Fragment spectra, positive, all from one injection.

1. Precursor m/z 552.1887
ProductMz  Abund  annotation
83.050  6  C5H7O+
83.086  4
85.029  25  C4H5O2+
95.050  27  C6H7O+
99.044  18  C5H7O2+
109.102  12  C8H13+
111.044  4  C6H7O2+
129.055  8  C6H9O3+
131.086  4
133.102  8  C10H13+
147.066  3
151.112  22  C10H15O+
153.091  27  C9H13O2+
167.143  21  C11H19O+
173.133  7  C13H17+
191.142  10  C13H19O+
209.153  100  C13H21O2+
219.018  4  C4H11O8S+
251.105  9  C15H16NaO2+
287.095  5  C13H19O5S+
431.133  4
552.184  21  C24H35NNaO10S+ precursor
Best ion formula, uncertain: C24H35NNaO10S+. Another ion of the same compound would help confirm this. Confidence 0.73. It comes off at 3.0 min.

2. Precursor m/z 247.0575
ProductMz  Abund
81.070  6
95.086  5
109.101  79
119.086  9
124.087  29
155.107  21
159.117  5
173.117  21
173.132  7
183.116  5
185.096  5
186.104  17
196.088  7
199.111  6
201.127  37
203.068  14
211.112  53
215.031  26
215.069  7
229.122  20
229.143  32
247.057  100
Best ion formula, uncertain: C11H12NaO5+. A better scan would help confirm this. Some main peaks are unassigned, so the spectrum may be mixed. It comes off at 3.6 min.

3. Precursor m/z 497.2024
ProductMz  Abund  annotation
85.029  8  C4H5O2+
105.070  9  C8H9+
131.086  11  C10H11+
145.101  16  C11H13+
147.080  8  C10H11O+
157.101  13  C12H13+
159.081  10  C11H11O+
159.117  13  C12H15+
171.117  8  C13H15+
173.096  11  C12H13O+
173.133  18  C13H17+
185.132  14  C14H17+
187.112  10  C13H15O+
187.148  22  C14H19+
198.104  12  C14H14O+•
201.127  77  C14H17O+
213.127  68  C15H17O+
215.143  100  C15H19O+
231.138  61  C15H19O2+
249.148  41  C15H21O3+
255.060  11
273.071  56
C24H33O11+; most likely C24H32O11 as [M+H]+. No structure assigned. Confidence 0.76. It comes off at 3.5 min.

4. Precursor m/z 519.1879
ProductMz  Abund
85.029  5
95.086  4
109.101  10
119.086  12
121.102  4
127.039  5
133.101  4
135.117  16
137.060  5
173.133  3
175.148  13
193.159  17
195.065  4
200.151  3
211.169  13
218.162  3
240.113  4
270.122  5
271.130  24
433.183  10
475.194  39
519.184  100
Fragments with one fitting formula: 173.133 C13H17+, 137.060 C8H9O2+, 135.117 C10H15+, 133.101 C10H13+, 127.039 C6H7O3+, 121.102 C9H13+, 119.086 C9H11+, 109.101 C8H13+, 95.086 C7H11+, 85.029 C4H5O2+. Formula: undetermined. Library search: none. It comes off at 3.5 min.

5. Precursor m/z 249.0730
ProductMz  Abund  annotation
191.070  2
198.104  2
199.036  60
203.068  10  C10H12NaO3+ (CH2O2 lost)
213.052  12
213.127  7
231.062  100  C11H12NaO4+ (H2O lost)
231.138  3
249.073  17  C11H14NaO5+ precursor
[M+Na]+ of C11H14O5; best candidate, uncertain: Genipin, COC(=O)C1=COC(O)C2C(CO)=CCC12. Likely class: Prenol lipids. Confidence 0.58. It comes off at 3.3 min.
Candidates for C11H14O5 [M+Na]+, with the chance of each: Genipin, COC(=O)C1=COC(O)C2C(CO)=CCC12, p=0.58; COC(=O)C1=C2CCC(C)=C2C(O)OC1O, p=0.07; other, p=0.35

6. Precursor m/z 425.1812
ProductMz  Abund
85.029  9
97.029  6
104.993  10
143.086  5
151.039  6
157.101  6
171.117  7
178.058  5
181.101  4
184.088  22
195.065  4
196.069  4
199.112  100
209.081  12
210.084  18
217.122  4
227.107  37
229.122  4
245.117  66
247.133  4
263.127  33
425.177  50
Fragments with one fitting formula: 171.117 C13H15+, 157.101 C12H13+, 97.029 C5H5O2+, 85.029 C4H5O2+. Formula: undetermined. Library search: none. It comes off at 3.0 min.

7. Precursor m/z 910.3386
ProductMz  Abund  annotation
85.029  100  C4H5O2+
91.039  4  C3H7O3+
97.029  25  C5H5O2+
99.044  5  C5H7O2+
109.029  10  C6H5O2+
127.039  44  C6H7O3+
130.845  3
145.050  90  C6H9O4+
149.060  5  C9H9O2+
159.044  4
163.060  26  C6H11O5+
177.055  18  C10H9O3+
191.070  26  C11H11O3+
195.066  9  C10H11O4+
209.081  48  C11H13O4+
219.096  3
289.092  5  C12H17O8+
325.113  33  C12H21O10+
737.979  3
C35H60NO26+; most likely C35H56O26 as [M+NH4]+. No structure assigned. Confidence 0.73. It comes off at 2.7 min.

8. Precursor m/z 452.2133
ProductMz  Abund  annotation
149.059  5  C9H9O2+
177.055  19  C10H9O3+
195.065  14  C10H11O4+
209.081  100  C11H13O4+
227.091  2
Tentatively 7-O-Ethylmorroniside, CCOC1CC2C(C(=O)OC)=COC(OC3OC(CO)C(O)C(O)C3O)C2C(C)O1 or a related isomer (C19H30O11, [M+NH4]+). Likely class: Prenol lipids. Confidence 0.51. It comes off at 2.9 min.
Candidates for C19H30O11 [M+NH4]+, with the chance of each: 7-O-Ethylmorroniside, CCOC1CC2C(C(=O)OC)=COC(OC3OC(CO)C(O)C(O)C3O)C2C(C)O1, p=0.36; Secologanin dimethyl acetal, C=CC1C(OC2OC(CO)C(O)C(O)C2O)OC=C(C(=O)OC)C1CC(OC)OC, p=0.04; CCOC1CC(C)(O)C2C(OC3OC(CO)C(O)C(O)C3O)OC=C(C(=O)OC)C12 (in silico), p=0.04; CCOC1(C)CC(O)C2C(C(=O)OC)=COC(OC3OC(CO)C(O)C(O)C3O)C21 (in silico), p=0.03; other, p=0.53

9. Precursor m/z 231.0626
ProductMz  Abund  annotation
157.101  4
169.159  2
170.109  9
185.132  15
192.058  2
198.103  10
199.036  100  C10H8NaO3+ (CH4O lost)
203.067  14  C10H12NaO3+ (CO lost)
213.052  34  C11H10NaO3+ (H2O lost)
213.127  52
231.063  71  C11H12NaO4+ precursor
C11H12NaO4+; most likely C11H12O4 as [M+Na]+. No structure assigned. A better scan would help confirm this. Confidence 0.79. It comes off at 3.4 min.

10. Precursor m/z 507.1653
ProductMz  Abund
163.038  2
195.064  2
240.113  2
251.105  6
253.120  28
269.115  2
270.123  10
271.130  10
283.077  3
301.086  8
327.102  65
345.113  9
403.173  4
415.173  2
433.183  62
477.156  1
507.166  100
Mass differences fit C6H10O5 to 345.113, C6H12O6 to 327.102. Formula: undetermined. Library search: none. It comes off at 3.5 min.

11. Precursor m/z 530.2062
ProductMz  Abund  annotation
85.029  4  C4H5O2+
97.029  3
122.027  5  C3H8NO2S+
173.133  2
183.117  3
186.104  3
191.070  2
199.112  27  C14H15O+
200.116  3
201.127  14  C14H17O+
211.112  21  C15H15O+
213.127  6  C15H17O+
217.122  3
227.107  5  C15H15O2+
229.122  100  C15H17O2+
230.127  6
231.136  6
247.133  12  C15H19O3+
265.108  2
350.142  11  C18H24NO4S+ (C6H12O6 lost)
C24H36NO10S+; most likely C24H35NO10S as [M+H]+. No structure assigned. Likely class: Organooxygen compounds. Confidence 0.82. It comes off at 3.0 min.

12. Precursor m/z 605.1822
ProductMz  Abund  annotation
86.001  2
163.075  3  C10H11O2+
181.049  24  C9H9O4+
189.127  4
195.065  14  C10H11O4+
217.048  7  C10H10NaO4+
229.122  5  C15H17O2+
274.710  3
289.068  3  C13H14NaO6+
312.932  3
319.078  6
361.089  13  C16H18NaO8+
379.098  26
529.170  4
605.183  100  C27H34NaO14+ precursor
C27H34NaO14+; most likely C27H34O14 as [M+Na]+. No structure assigned. Confidence 0.95. It comes off at 3.5 min.

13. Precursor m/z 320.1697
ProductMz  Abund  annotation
90.043  6
91.055  100  C7H7+
114.055  12
116.071  5
123.045  8  C7H7O2+ (C7H19NO5 lost)
145.064  5
165.055  21  C9H9O3+ (C5H17NO4 lost)
179.071  24
193.050  16
207.066  15  C11H11O4+ (C3H15NO3 lost)
211.061  8
225.076  29  C11H13O5+ (C3H13NO2 lost)
239.091  12
242.971  6
247.057  7
279.047  13
283.899  5
Best ion formula, uncertain: C14H26NO7+. Another ion of the same compound would help confirm this. Confidence 0.58. It comes off at 2.8 min.

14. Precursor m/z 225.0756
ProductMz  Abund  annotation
91.055  10  C7H7+ (C4H6O5 lost)
105.070  7  C8H9+ (C3H4O5 lost)
107.086  11  C8H11+ (C3H2O5 lost)
109.065  11  C7H9O+ (C4H4O4 lost)
119.049  9  C8H7O+ (C3H6O4 lost)
119.086  8  C9H11+ (C2H2O5 lost)
123.044  15  C7H7O2+ (C4H6O3 lost)
123.081  21  C8H11O+ (C3H2O4 lost)
137.060  13  C8H9O2+ (C3H4O3 lost)
147.044  31  C9H7O2+ (C2H6O3 lost)
149.096  22
151.039  15  C8H7O3+ (C3H6O2 lost)
151.075  17  C9H11O2+ (C2H2O3 lost)
161.132  17
165.055  46  C9H9O3+ (C2H4O2 lost)
175.039  30  C10H7O3+ (CH6O2 lost)
189.127  48
193.049  100  C10H9O4+ (CH4O lost)
207.065  44  C11H11O4+ (H2O lost)
207.138  37
211.060  14  C10H11O5+ (CH2 lost)
225.076  57  C11H13O5+ precursor
C11H13O5+; most likely C11H12O5 as [M+H]+. No structure assigned. Confidence 0.78. It comes off at 3.2 min.

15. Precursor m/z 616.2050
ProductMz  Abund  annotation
85.029  3
122.027  20  C3H8NO2S+
127.039  3
146.027  2
199.112  41  C14H15O+
201.127  5  C14H17O+
211.112  7  C15H15O+
213.127  4
227.107  4  C15H15O2+
229.122  100  C15H17O2+
231.138  6  C15H19O2+
232.146  3
350.142  11  C18H24NO4S+
370.079  2
C27H38NO13S+; most likely C27H37NO13S as [M+H]+. No structure assigned. Confidence 0.71. It comes off at 3.1 min.

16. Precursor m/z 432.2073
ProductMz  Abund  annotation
85.029  80  C4H5O2+
87.045  47  C4H7O2+
97.029  88  C5H5O2+
99.044  5  C5H7O2+
103.039  13  C4H7O3+
113.024  7  C5H5O3+
115.039  96  C5H7O3+
131.034  17  C5H7O4+
133.050  71  C5H9O4+
141.018  47  C6H5O4+
150.076  12  C5H12NO4+
159.029  52  C6H7O5+
177.039  100  C6H9O6+
225.039  4  C10H9O6+
227.055  8  C10H11O6+
229.106  4
245.065  7
247.117  7
255.050  15
273.060  83
291.071  18
361.149  26  C16H25O9+ (H9NO3 lost)
C16H34NO12+; most likely C16H30O12 as [M+NH4]+. No structure assigned. Confidence 0.74. It comes off at 3.0 min.

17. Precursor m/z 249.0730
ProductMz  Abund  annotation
199.036  58
203.068  9  C10H12NaO3+ (CH2O2 lost)
213.052  12
213.127  2
231.063  100  C11H12NaO4+ (H2O lost)
249.073  15  C11H14NaO5+ precursor
[M+Na]+ of C11H14O5; best candidate, uncertain: Genipin, COC(=O)C1=COC(O)C2C(CO)=CCC12. Likely class: Prenol lipids. Confidence 0.58. It comes off at 3.4 min.
Candidates for C11H14O5 [M+Na]+, with the chance of each: Genipin, COC(=O)C1=COC(O)C2C(CO)=CCC12, p=0.58; COC(=O)C1=C2CCC(C)=C2C(O)OC1O, p=0.07; other, p=0.35

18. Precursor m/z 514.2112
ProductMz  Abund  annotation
85.029  7  C4H5O2+
88.022  4
97.029  4
105.019  4  C3H5O4+
122.027  3
127.039  5  C6H7O3+
134.027  6  C4H8NO2S+
145.050  2
185.132  4
198.104  6
213.127  100  C15H17O+
217.121  5
231.138  41  C15H19O2+
263.110  5  C15H19O2S+
335.131  2
352.158  25  C18H26NO4S+ (C6H10O5 lost)
C24H36NO9S+; most likely C24H35NO9S as [M+H]+. No structure assigned. A better scan would help confirm this. Confidence 0.77. It comes off at 3.1 min.

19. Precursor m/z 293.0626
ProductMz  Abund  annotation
85.029  2
97.029  5  C5H5O2+ (C7H9NaO5 lost)
115.039  3  C5H7O3+ (C7H7NaO4 lost)
233.041  6  C10H10NaO5+ (C2H4O2 lost)
261.037  17  C11H10NaO6+ (CH4O lost)
265.068  7  C11H14NaO6+ (CO lost)
275.052  70  C12H12NaO6+ (H2O lost)
293.063  100  C12H14NaO7+ precursor
C12H14NaO7+; most likely C12H14O7 as [M+Na]+. No structure assigned. Confidence 0.90. It comes off at 3.1 min.

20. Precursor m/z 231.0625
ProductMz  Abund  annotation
105.070  3
129.070  2
142.078  3
143.085  11
156.093  3
157.101  20
170.109  9
171.080  3
171.117  6
185.132  20
198.104  13
199.036  100  C10H8NaO3+ (CH4O lost)
201.129  8
203.068  14  C10H12NaO3+ (CO lost)
213.052  35  C11H10NaO3+ (H2O lost)
213.107  3
213.127  67
231.063  72  C11H12NaO4+ precursor
C11H12NaO4+; most likely C11H12O4 as [M+Na]+. No structure assigned. Confidence 0.83. It comes off at 3.3 min.

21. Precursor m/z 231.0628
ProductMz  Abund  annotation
85.029  1  C4H5O2+ (C7H7NaO2 lost)
97.029  1  C5H5O2+ (C6H7NaO2 lost)
109.101  1
127.039  1  C6H7O3+ (C5H5NaO lost)
143.085  2
157.101  3
170.109  1
171.080  1
171.117  1
185.096  1
185.132  4
187.112  2
188.119  1
198.104  2
199.036  19  C10H8NaO3+ (CH4O lost)
200.121  1
201.129  1
203.068  2  C10H12NaO3+ (CO lost)
203.144  1
213.052  6  C11H10NaO3+ (H2O lost)
213.127  12
231.063  100  C11H12NaO4+ precursor
C11H12NaO4+; most likely C11H12O4 as [M+Na]+. No structure assigned. Confidence 0.84. It comes off at 3.6 min.

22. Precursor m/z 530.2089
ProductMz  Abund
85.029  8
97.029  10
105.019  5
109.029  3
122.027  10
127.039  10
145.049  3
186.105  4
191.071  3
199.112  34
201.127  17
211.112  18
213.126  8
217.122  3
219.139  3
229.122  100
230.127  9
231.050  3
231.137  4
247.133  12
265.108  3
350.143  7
Fragments with one fitting formula: 127.039 C6H7O3+, 97.029 C5H5O2+. Formula: undetermined. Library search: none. It comes off at 3.0 min.

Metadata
Sample origin: Stachytarpheta cayennensis
Mass spectrometer: Q Exactive
Run details: extract: methanol-water (4:1); method: C18 reverse phase, positive mode, Q Exactive; material: plant; latitude and longitude as deposited: 21.63 N, 158.04 W
Dataset: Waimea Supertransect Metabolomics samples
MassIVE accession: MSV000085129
